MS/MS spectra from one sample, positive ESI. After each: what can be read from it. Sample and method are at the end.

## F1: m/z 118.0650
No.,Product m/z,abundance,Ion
1,75.0276,6,
2,76.9316,3,
3,77.0364,4,
4,78.0319,4,
5,80.9442,3,
6,89.0381,11,C7H5+
7,90.0441,3,
8,91.0219,3,
9,91.0544,100,C7H7+
10,91.1008,2,
11,93.0690,2,
12,96.9957,5,
13,103.0540,12,
14,103.9947,5,
15,105.0559,3,
16,114.0305,3,
17,116.0454,3,
18,118.0646,68,C8H8N+ (precursor)
Interpretation: The ion is C8H8N+. A better scan would help confirm this. Confidence 0.98. Retention 116 s.

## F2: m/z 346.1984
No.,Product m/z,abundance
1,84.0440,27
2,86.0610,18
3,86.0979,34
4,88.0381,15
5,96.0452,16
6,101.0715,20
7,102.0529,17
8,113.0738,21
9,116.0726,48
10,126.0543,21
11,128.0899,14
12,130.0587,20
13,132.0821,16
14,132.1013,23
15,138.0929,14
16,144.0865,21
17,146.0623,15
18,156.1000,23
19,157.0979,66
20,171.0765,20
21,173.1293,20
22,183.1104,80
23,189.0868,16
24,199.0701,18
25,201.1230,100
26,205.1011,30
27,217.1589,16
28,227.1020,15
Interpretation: Ion C15H28N3O6+, likely [M+H]+ of C15H27N3O6; structure open. Retention 117 s.

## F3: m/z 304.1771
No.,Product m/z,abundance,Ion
1,86.0976,25,
2,91.0537,6,C7H7+
3,98.0609,18,C5H8NO+
4,120.0828,13,
5,127.0496,6,C5H7N2O2+
6,128.0346,4,
7,129.1030,11,C6H13N2O+
8,132.0810,7,C9H10N+
9,132.1048,7,
10,143.1184,5,C7H15N2O+
11,145.0578,5,
12,159.1124,5,C7H15N2O2+
13,172.1118,12,C12H14N+
14,173.0930,3,
15,175.0859,4,
16,189.1287,5,
17,199.1199,6,C8H15N4O2+
18,200.1078,13,C13H14NO+
19,201.1098,4,
20,203.0835,4,
21,217.1320,64,C11H15N5+•
22,218.1376,13,
23,240.1357,4,
24,245.1290,100,C14H17N2O2+
25,246.1347,13,
26,262.1489,4,
27,287.1514,7,C15H19N4O2+
28,304.1782,22,C15H22N5O2+ (precursor)
Interpretation: [M+H]+ of C15H21N5O2; probably N=C(N)NCCCC1NC(=O)C(Cc2ccccc2)NC1=O or a near isomer. Class: Carboxylic acids and derivatives. Confidence 0.73. Retention 112 s.
Ranked candidates for C15H21N5O2 [M+H]+: 73% N=C(N)NCCCC1NC(=O)C(Cc2ccccc2)NC1=O; 27% not listed

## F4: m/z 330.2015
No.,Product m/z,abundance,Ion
1,82.0638,7,
2,84.0440,17,C4H6NO+
3,84.0815,12,C5H10N+
4,86.0974,40,C5H12N+
5,102.0547,8,C4H8NO2+
6,110.0720,15,C5H8N3+
7,116.0698,9,C5H10NO2+
8,127.0849,21,
9,130.0482,9,
10,132.1015,8,C6H14NO2+
11,136.0811,6,
12,141.1019,17,C7H13N2O+
13,142.0848,17,
14,144.0778,6,
15,167.0838,10,
16,184.1476,8,
17,186.1248,13,
18,187.1074,24,C8H15N2O3+
19,214.1218,13,C14H16NO+
20,215.1360,9,
21,216.1314,6,
22,217.1178,100,C9H17N2O4+
23,218.1237,12,
24,229.1746,6,
25,237.0177,7,
26,255.0406,6,
27,255.1464,10,C13H21NO4+•
28,263.0969,6,
Interpretation: Best ion formula, uncertain: C15H28N3O5+. A better scan would help confirm this. Confidence 0.76. Retention 127 s.
Ranked candidates for C15H27N3O5 [M+H]+: 10% Ile-Thr-Pro, CCC(C)C(N)C(=O)NC(C(=O)N1CCCC1C(=O)O)C(C)O; 7% Leu-Pro-Thr, CC(C)CC(N)C(=O)N1CCCC1C(=O)NC(C(=O)O)C(C)O; 4% Leu-Thr-Pro, CC(C)CC(N)C(=O)NC(C(=O)N1CCCC1C(=O)O)C(C)O; 3% Ile-Pro-Thr, CCC(C)C(N)C(=O)N1CCCC1C(=O)NC(C(=O)O)C(C)O; 76% not listed

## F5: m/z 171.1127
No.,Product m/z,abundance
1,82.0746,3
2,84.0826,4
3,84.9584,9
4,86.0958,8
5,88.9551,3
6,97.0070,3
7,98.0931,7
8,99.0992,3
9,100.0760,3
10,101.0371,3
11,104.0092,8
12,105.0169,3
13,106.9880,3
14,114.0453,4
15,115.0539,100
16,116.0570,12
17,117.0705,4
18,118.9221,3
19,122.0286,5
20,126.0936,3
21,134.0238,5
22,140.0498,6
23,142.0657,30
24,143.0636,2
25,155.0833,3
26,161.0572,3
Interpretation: Best ion formula, uncertain: C8H15N2O2+. Much of the strong signal is not assigned to this ion. Retention 121 s.

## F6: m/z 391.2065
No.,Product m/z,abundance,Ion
1,84.0803,16,C5H10N+
2,86.0970,14,C5H12N+
3,99.0457,12,
4,116.0714,17,C5H10NO2+
5,120.0796,11,
6,129.1012,21,
7,132.1013,10,C6H14NO2+
8,147.1163,8,C11H15+
9,164.1062,18,C10H14NO+
10,182.1151,12,
11,196.1338,18,C11H18NO2+
12,210.1096,8,
13,212.1289,9,C11H18NO3+
14,213.1369,10,
15,216.1226,24,C10H18NO4+
16,230.1389,74,C11H20NO4+
17,231.1730,22,
18,244.1673,15,
19,258.1354,9,
20,263.1781,9,
21,307.1683,20,
22,309.1827,100,C16H25N2O4+
23,339.1911,26,
24,355.1857,38,C17H27N2O6+
25,357.2031,37,
26,358.2053,14,
27,373.1975,9,C17H29N2O7+
28,375.2148,32,
Interpretation: Ion C17H31N2O8+, likely [M+H]+ of C17H30N2O8; structure open. A better scan would help confirm this. Confidence 0.71. Retention 128 s.
Ranked candidates for C17H30N2O8 [M+H]+: 13% CC(C)CC(NCC(=O)C(O)C(O)C(O)CO)C(=O)N1CCCC1C(=O)O (in silico); 87% not listed

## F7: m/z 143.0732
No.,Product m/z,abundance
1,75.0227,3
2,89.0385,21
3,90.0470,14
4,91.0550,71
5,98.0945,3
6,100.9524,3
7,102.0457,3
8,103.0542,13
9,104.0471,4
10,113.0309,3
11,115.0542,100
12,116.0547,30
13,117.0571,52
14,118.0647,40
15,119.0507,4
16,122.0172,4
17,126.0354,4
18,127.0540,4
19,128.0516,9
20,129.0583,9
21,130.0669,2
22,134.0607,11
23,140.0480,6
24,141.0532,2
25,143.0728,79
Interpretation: By mass alone: 115.0542 C9H7+, 103.0542 C8H7+, 91.0550 C7H7+, 89.0385 C7H5+. Often a marker: 91.0550 (benzyl or tropylium); isomers are possible. Retention 121 s.

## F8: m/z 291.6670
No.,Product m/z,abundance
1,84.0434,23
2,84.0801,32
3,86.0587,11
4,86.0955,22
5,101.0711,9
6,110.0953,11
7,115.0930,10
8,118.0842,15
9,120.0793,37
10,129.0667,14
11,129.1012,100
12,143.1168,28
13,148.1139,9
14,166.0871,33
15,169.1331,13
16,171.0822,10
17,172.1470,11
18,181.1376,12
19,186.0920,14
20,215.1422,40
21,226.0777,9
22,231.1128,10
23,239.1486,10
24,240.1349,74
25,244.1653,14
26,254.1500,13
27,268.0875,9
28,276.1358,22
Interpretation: By mass alone: 86.0955 C5H12N+, 84.0801 C5H10N+. Often a marker: 86.0955 (leucine or isoleucine immonium), 84.0801 (lysine or pipecolate immonium); isomers are possible. Retention 113 s.

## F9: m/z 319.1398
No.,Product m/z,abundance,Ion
1,84.0446,7,C4H6NO+
2,84.0809,14,C5H10N+
3,86.0963,21,C5H12N+
4,87.0992,4,
5,95.0620,4,
6,102.0563,4,
7,110.0716,42,C5H8N3+
8,116.0700,7,C5H10NO2+
9,120.0820,17,
10,122.0598,100,C7H8NO+
11,123.0619,9,
12,128.1058,7,
13,129.1015,11,C6H13N2O+
14,136.0770,4,
15,156.0771,19,C6H10N3O2+
16,160.0884,11,C11H12O+•
17,164.0721,13,
18,172.0862,15,C10H10N3+
19,173.1289,12,
20,174.1309,8,
21,201.1262,4,
22,214.0992,12,
23,215.1008,5,
24,219.1363,4,
25,231.1236,59,C12H15N4O+
26,232.1234,7,
27,259.1185,5,C13H15N4O2+
28,277.1295,16,C13H17N4O3+
Interpretation: Ion C15H19N4O4+, likely [M+H]+ of C15H18N4O4; structure open. Class: Carboxylic acids and derivatives. Confidence 0.79. Retention 140 s.

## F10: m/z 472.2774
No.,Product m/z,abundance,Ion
1,86.0602,69,C4H8NO+
2,86.0961,47,C5H12N+
3,110.0700,9,
4,120.0808,25,C8H10N+
5,129.1020,20,C6H13N2O+
6,132.1030,9,
7,137.0770,6,
8,143.0812,30,C6H11N2O2+
9,143.1181,26,C7H15N2O+
10,148.0640,11,C8H8N2O+•
11,153.0650,6,C7H9N2O2+
12,164.1171,6,
13,171.0767,65,C7H11N2O3+
14,172.0794,8,
15,173.0900,8,
16,181.0945,8,
17,183.1103,10,
18,183.1448,11,
19,189.0862,7,C7H13N2O4+
20,189.1252,17,C11H15N3+•
21,201.1278,11,C14H17O+
22,212.1445,6,C15H18N+
23,219.0800,9,C16H11O+
24,229.1551,49,C11H21N2O3+
25,243.1301,10,C6H19N4O6+
26,245.1013,10,C11H17O6+
27,302.1707,100,C13H24N3O5+
28,303.1742,28,
Interpretation: Ion C21H38N5O7+, likely [M+H]+ of C21H37N5O7; structure open. Class: Carboxylic acids and derivatives. A better scan would help confirm this. Confidence 0.90. Retention 155 s.

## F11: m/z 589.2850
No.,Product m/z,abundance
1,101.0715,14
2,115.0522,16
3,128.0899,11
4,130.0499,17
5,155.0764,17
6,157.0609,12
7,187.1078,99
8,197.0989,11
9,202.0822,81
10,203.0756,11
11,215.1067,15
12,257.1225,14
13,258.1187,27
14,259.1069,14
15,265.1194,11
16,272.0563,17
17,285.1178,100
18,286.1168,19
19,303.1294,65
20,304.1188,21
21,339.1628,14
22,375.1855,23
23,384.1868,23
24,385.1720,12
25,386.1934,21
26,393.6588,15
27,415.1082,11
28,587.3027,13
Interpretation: By mass alone: 157.0609 C6H9N2O3+, 130.0499 C5H8NO3+, 101.0715 C4H9N2O+. Retention 130 s.

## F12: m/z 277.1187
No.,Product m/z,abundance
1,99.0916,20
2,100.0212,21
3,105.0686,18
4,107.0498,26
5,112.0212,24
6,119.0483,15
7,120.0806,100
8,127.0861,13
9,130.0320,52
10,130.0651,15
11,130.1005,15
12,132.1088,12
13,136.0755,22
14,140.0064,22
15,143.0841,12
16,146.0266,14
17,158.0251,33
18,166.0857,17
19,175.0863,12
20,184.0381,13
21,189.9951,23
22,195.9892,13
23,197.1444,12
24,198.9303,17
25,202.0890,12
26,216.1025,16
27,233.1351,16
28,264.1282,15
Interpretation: Best ion formula, uncertain: C14H17N2O4+. Much of the strong signal is not assigned to this ion. Retention 124 s.

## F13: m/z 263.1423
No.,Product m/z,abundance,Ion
1,84.0456,15,
2,84.0814,38,C5H10N+
3,85.0491,10,
4,86.0964,100,C5H12N+
5,102.0551,18,C4H8NO2+
6,103.0540,9,C8H7+
7,104.0534,24,C4H10NS+
8,122.0619,16,
9,128.0771,10,
10,129.1036,17,
11,130.0833,22,
12,146.1814,9,
13,147.1143,10,
14,150.0590,8,C5H12NO2S+
15,153.9953,8,
16,154.0617,10,
17,167.0814,53,C8H11N2O2+
18,171.0556,10,
19,172.0771,11,
20,195.0803,33,C6H15N2O3S+
21,196.9205,16,
22,203.0966,9,
23,211.0219,12,
24,213.0849,18,
25,231.0797,8,
26,244.1658,23,
27,245.1637,15,
28,246.1337,8,
Interpretation: Best ion formula, uncertain: C11H23N2O3S+. Class: Carboxylic acids and derivatives. Confidence 0.57. Retention 126 s.
Ranked candidates for C11H22N2O3S [M+H]+: 6% methionylisoleucine, CCC(C)C(NC(=O)C(N)CCSC)C(=O)O; 6% CSCCC(NC(=O)CNCC(C)C)C(=O)O (in silico); 6% Leu-met, CSCCC(NC(=O)C(N)CC(C)C)C(=O)O; 82% not listed

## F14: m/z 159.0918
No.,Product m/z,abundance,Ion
1,78.9975,14,
2,88.9808,4,
3,89.9397,6,
4,90.9474,6,
5,91.0543,17,C7H7+
6,94.0639,5,
7,103.0533,22,C8H7+
8,105.9577,4,
9,108.9617,7,
10,115.0314,5,
11,115.0540,51,C9H7+
12,116.0576,11,
13,117.0562,89,
14,118.0590,5,
15,118.9142,4,
16,126.9543,5,
17,129.0604,7,
18,130.0660,92,C9H8N+
19,131.0724,4,
20,132.0227,5,
21,132.0808,100,C9H10N+
22,133.0836,19,
23,136.9513,8,
24,140.0497,9,
25,142.0631,19,
26,143.0718,4,
27,144.0645,5,
28,159.0920,23,C10H11N2+ (precursor)
Interpretation: Ion C10H11N2+, likely [M+H]+ of C10H10N2; structure open. Class: Indoles and derivatives. A better scan would help confirm this. Confidence 0.88. Retention 115 s.
Ranked candidates for C10H10N2 [M+H]+: 35% 1,2,3,4-tetrahydropyrrolo[2,3-b]indole, c1ccc2c3c([nH]c2c1)NCC3; 13% 3-(aziridin-2-yl)-1H-indole, c1ccc2c(C3CN3)c[nH]c2c1; 7% 2-(1H-indol-3-yl)ethanimine, N=CCc1c[nH]c2ccccc12; 45% not listed

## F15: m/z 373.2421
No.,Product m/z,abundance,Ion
1,84.0469,50,
2,84.0811,40,C5H10N+
3,86.0956,100,C5H12N+
4,102.0590,22,
5,116.0714,87,C5H10NO2+
6,122.0586,22,C5H6N4+•
7,129.0617,14,
8,130.0493,61,C5H8NO3+
9,131.1238,16,
10,136.0726,17,C3H10N3O3+
11,136.0888,16,C9H12O+•
12,147.0772,61,C5H11N2O3+
13,149.0814,14,
14,159.0900,17,
15,165.0592,15,
16,167.0802,70,
17,185.0932,67,
18,186.1229,14,C8H16N3O2+
19,199.0687,18,
20,213.1280,17,C15H17O+
21,214.1331,17,
22,217.0830,14,C8H13N2O5+
23,233.1048,25,
24,237.1356,16,C13H19NO3+•
25,243.1299,13,
26,261.1664,16,
27,261.9508,14,
28,322.9748,13,
Interpretation: Best ion formula, uncertain: C17H33N4O5+. A better scan would help confirm this. Confidence 0.68. Retention 131 s.
Ranked candidates for C17H32N4O5 [M+H]+: 15% Ile-Ile-Gln, CCC(C)C(N)C(=O)NC(C(=O)NC(CCC(N)=O)C(=O)O)C(C)CC; 7% Leu-Ile-Gln, CCC(C)C(NC(=O)C(N)CC(C)C)C(=O)NC(CCC(N)=O)C(=O)O; 7% Leu-Leu-Gln, CC(C)CC(N)C(=O)NC(CC(C)C)C(=O)NC(CCC(N)=O)C(=O)O; 4% Ile-Leu-Gln, CCC(C)C(N)C(=O)NC(CC(C)C)C(=O)NC(CCC(N)=O)C(=O)O; 67% not listed

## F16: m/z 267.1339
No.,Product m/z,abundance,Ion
1,84.0415,6,
2,84.0811,12,C5H10N+
3,86.0963,9,C5H12N+
4,98.0618,5,
5,103.0532,9,
6,110.0564,5,
7,113.1086,5,
8,120.0804,100,C8H10N+
9,121.0793,11,
10,130.0860,5,C6H12NO2+
11,136.9357,5,
12,138.1301,8,
13,144.0321,5,
14,146.0611,11,C9H8NO+
15,148.0746,5,
16,149.0569,7,
17,158.0121,5,
18,158.1019,10,
19,166.0852,29,
20,177.1091,6,
21,178.1033,5,
22,183.1491,18,C10H19N2O+
23,188.0718,29,C11H10NO2+
24,194.0922,5,
25,197.9063,5,
26,211.1418,36,
27,225.1536,5,
28,232.1502,5,
Interpretation: Ion C13H19N2O4+, likely [M+H]+ of C13H18N2O4; structure open. Class: Carboxylic acids and derivatives. Confidence 0.77. Retention 116 s.

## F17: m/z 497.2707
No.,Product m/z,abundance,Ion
1,84.0446,4,
2,84.0801,5,C5H10N+
3,86.0605,4,C4H8NO+
4,86.0968,14,C5H12N+
5,102.0550,4,
6,110.0710,18,C5H8N3+
7,116.0717,5,
8,120.0809,5,C8H10N+
9,127.0867,46,C6H11N2O+
10,128.0906,4,
11,129.1024,14,C6H13N2O+
12,130.0509,4,
13,133.0606,9,C4H9N2O3+
14,136.0749,5,C8H10NO+
15,143.0824,4,
16,155.0815,58,C7H11N2O2+
17,156.0824,8,
18,167.0903,3,
19,169.0957,4,
20,171.0763,6,C7H11N2O3+
21,183.1492,8,C10H19N2O+
22,211.1461,5,
23,213.0884,17,C10H9N6+
24,224.1143,3,
25,230.1138,100,C9H16N3O4+
26,231.1161,18,
27,250.1540,4,
28,268.1653,3,
Interpretation: [M+H]+ of C22H36N6O7; a weak lead is CCC(C)C(NC(=O)C1CCCN1C(=O)CN)C(=O)N1CCCC1C(=O)NC(CC(N)=O)C(=O)O or something close to it. Class: Polypeptides. Confidence 0.52. Retention 142 s.
Ranked candidates for C22H36N6O7 [M+H]+: 30% CCC(C)C(NC(=O)C1CCCN1C(=O)CN)C(=O)N1CCCC1C(=O)NC(CC(N)=O)C(=O)O; 10% CC(C)CC(NC(=O)C1CCCN1C(=O)CN)C(=O)N1CCCC1C(=O)NC(CC(N)=O)C(=O)O (in silico); 60% not listed

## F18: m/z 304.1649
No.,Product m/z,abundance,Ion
1,84.0808,5,C5H10N+
2,86.0969,10,C5H12N+
3,98.0620,2,
4,103.0552,2,
5,110.0708,5,C5H8N3+
6,114.0551,12,C5H8NO2+
7,116.0714,14,C5H10NO2+
8,117.0569,3,
9,120.0804,2,
10,127.0861,3,
11,130.0651,20,C9H8N+
12,132.0812,34,C9H10N+
13,142.0651,5,C10H8N+
14,143.0659,3,
15,143.1182,11,C7H15N2O+
16,144.0813,18,C10H10N+
17,145.0836,4,
18,146.0600,23,C9H8NO+
19,159.0914,89,C10H11N2+
20,160.0946,10,
21,170.0603,24,C11H8NO+
22,171.0667,5,
23,172.0746,3,
24,172.1121,2,
25,188.0704,100,C11H10NO2+
26,189.0755,9,
27,205.0972,13,C11H13N2O2+
28,285.1195,3,
Interpretation: [M+H]+ of C16H21N3O3; a weak lead is Val-trp, CC(C)C(N)C(=O)NC(Cc1c[nH]c2ccccc12)C(=O)O or something close to it. Class: Carboxylic acids and derivatives. Confidence 0.60. Retention 149 s.
Ranked candidates for C16H21N3O3 [M+H]+: 60% Val-trp, CC(C)C(N)C(=O)NC(Cc1c[nH]c2ccccc12)C(=O)O; 7% 2-(2-aminopentanoylamino)-3-(1H-indol-3-yl)propanoic acid, CCCC(N)C(=O)NC(Cc1c[nH]c2ccccc12)C(=O)O; 4% tryptophylvaline, CC(C)C(NC(=O)C(N)Cc1c[nH]c2ccccc12)C(=O)O; 29% not listed

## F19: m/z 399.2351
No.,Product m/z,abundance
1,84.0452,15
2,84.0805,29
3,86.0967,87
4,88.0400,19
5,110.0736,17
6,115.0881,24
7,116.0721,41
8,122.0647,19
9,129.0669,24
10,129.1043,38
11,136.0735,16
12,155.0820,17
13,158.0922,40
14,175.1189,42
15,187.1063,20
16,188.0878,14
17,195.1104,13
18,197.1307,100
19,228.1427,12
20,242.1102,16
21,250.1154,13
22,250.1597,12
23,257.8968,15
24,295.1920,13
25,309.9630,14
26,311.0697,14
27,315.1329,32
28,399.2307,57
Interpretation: By mass alone: 158.0922 C6H12N3O2+, 88.0400 C3H6NO2+, 86.0967 C5H12N+, 84.0805 C5H10N+, 84.0452 C4H6NO+. Often a marker: 86.0967 (leucine or isoleucine immonium), 84.0805 (lysine or pipecolate immonium); isomers are possible. Retention 113 s.

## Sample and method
Species: Cutibacterium acnes
MS platform: maXis
Extract: methanol
Medium: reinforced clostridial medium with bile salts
Time: 72 h anaerobic incubation
Material: bacterial culture
Strain: Propionibacterium acnes HL110PA4
Method: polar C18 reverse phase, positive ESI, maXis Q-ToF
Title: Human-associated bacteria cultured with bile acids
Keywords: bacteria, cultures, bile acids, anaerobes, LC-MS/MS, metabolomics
